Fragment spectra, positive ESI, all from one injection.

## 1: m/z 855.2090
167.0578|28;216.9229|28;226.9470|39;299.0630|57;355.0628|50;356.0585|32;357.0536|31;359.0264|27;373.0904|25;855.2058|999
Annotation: Ion formula probably C42H40NaO18+. Estimated probability 0.78. Retention time: 554 s.
Peak formulas, by exact mass: 359.0264: C13H11O12+; 855.2058: C42H40NaO18+ precursor

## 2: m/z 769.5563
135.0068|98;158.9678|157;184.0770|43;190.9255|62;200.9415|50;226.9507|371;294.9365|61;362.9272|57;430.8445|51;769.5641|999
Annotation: Ion formula probably C43H79NO8P+. The selected precursor is its M+1 isotope peak. Retention time: 557 s.

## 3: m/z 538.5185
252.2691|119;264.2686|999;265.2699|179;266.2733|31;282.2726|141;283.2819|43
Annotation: Probably Cer 34:1;O2, C34H67NO3, as [M+H]+. Estimated probability 0.79. Retention time: 560 s.
Peak formulas, by exact mass: 252.2691: C17H34N+; 264.2686: C18H34N+

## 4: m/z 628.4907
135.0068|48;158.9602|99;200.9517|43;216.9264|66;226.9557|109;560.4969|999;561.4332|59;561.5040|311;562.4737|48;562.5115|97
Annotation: Ion formula probably C37H67NNaO5+. This ion alone may not settle the call. Estimated probability 0.56. Retention time: 561 s.

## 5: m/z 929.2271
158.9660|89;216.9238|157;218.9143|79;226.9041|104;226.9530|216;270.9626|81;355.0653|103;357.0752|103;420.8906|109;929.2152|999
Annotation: Likely siloxane background ion. This scan alone may not settle the call. Estimated probability 0.93. Retention time: 579 s.

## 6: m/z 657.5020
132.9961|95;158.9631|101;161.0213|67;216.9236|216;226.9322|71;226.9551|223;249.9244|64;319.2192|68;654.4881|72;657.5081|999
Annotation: Ion formula probably C39H70NaO6+. This scan alone may not settle the call. Retention time: 579 s.

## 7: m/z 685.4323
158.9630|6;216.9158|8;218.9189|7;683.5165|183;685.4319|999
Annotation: Ion formula probably C42H63NaO4P+. This ion alone may not settle the call. Retention time: 583 s.

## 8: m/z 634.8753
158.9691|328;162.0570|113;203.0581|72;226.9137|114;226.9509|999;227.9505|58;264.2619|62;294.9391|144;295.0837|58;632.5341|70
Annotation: Likely inorganic or metal-containing ion. Estimated probability 0.80. Retention time: 583 s.

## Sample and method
Source given for the study: animalia
Instrument: maXis
Preparation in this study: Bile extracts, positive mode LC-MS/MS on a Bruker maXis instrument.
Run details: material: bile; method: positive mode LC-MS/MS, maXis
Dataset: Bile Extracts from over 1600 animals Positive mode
Keywords: Bile Acids, Animals, Bile Salts
MassIVE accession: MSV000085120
